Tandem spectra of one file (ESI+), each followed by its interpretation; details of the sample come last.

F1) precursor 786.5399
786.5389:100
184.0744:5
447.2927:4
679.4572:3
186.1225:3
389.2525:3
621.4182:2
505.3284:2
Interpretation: Best ion formula, uncertain: C46H77NO7P+. This scan alone may not settle the call. RT 10.1 min.

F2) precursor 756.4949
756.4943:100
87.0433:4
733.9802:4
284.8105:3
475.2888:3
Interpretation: Best ion formula, uncertain: C44H71NO7P+. This scan alone may not settle the call. RT 10.3 min.

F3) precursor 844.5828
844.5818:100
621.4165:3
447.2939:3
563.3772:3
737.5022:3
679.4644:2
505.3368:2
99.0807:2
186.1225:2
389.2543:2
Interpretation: Best ion formula, uncertain: C47H84NNaO8P+. This scan alone may not settle the call. RT 10.5 min.

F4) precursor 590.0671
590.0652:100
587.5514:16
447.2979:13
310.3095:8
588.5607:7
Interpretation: Likely inorganic or metal-containing ion. This scan alone may not settle the call. RT 10.7 min.

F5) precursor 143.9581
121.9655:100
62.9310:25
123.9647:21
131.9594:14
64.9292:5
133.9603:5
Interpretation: Likely inorganic or metal-containing ion. RT 11.7 min.

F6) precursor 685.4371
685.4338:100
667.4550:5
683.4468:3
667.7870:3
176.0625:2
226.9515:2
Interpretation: Best ion formula, uncertain: C42H63NaO4P+. This ion alone may not settle the call. RT 11.8 min.

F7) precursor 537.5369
282.2786:100 (C18H36NO+)
299.3048:21 (C18H39N2O+)
283.2817:20
281.2944:15 (C18H37N2+)
300.3088:5
537.5344:4 (C34H69N2O2+ precursor)
284.2850:3
535.3260:3
135.0018:2
Interpretation: [M+H]+ of C34H68N2O2; a weak lead is N-[2-(hexadecanoylamino)ethyl]hexadecanamide, CCCCCCCCCCCCCCCC(=O)NCCNC(=O)CCCCCCCCCCCCCCC or something close to it. Class: Fatty Acyls. RT 12.0 min.
Chance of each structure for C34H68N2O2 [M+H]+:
N-[2-(hexadecanoylamino)ethyl]hexadecanamide, CCCCCCCCCCCCCCCC(=O)NCCNC(=O)CCCCCCCCCCCCCCC: 0.68
not listed: 0.32

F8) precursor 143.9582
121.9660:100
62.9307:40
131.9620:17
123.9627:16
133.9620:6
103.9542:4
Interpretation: Likely inorganic or metal-containing ion. RT 12.3 min.

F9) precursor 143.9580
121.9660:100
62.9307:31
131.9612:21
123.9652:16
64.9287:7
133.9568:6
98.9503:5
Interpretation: Likely inorganic or metal-containing ion. RT 12.8 min.

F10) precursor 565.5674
282.2791:100 (C18H36NO+)
310.3101:87 (C20H40NO+)
327.3352:28
299.3058:28 (C18H39N2O+)
311.3121:26
283.2809:22
565.5687:14 (C36H73N2O2+ precursor)
309.3281:13
281.2958:12 (C18H37N2+)
158.9639:8
Interpretation: [M+H]+ of C36H72N2O2; a weak lead is N-[2-(hexadecanoylamino)ethyl]octadecanamide, CCCCCCCCCCCCCCCCCC(=O)NCCNC(=O)CCCCCCCCCCCCCCC or something close to it. This scan alone may not settle the call. RT 13.1 min.
Chance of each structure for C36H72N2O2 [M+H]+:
N-[2-(hexadecanoylamino)ethyl]octadecanamide, CCCCCCCCCCCCCCCCCC(=O)NCCNC(=O)CCCCCCCCCCCCCCC: 0.53
not listed: 0.47

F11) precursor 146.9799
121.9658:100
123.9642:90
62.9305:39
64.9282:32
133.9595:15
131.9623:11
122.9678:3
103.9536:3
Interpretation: Likely inorganic or metal-containing ion. RT 13.1 min.

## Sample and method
Source given for the study: food fermentation metagenome
Acquired on: maXis
Study design: Untargeted metabolomics of a wide range of commercial cheeses from the Global FoodOmics project, extracted with ethanol. The design compares cheese types and styles, with blanks and standards as controls.
Preparation in this study: Standard ethanol extraction; C18 reversed-phase UHPLC on a Bruker maXis Impact, positive polarity LC-MS/MS.
Material: stilton cheese
Food category: Cheese_cow_semi_hard_or_soft
Extract: ethanol
Method: C18 RP-UHPLC, positive, maXis Impact
Data set: GFOP - Food - Plate7 cheese
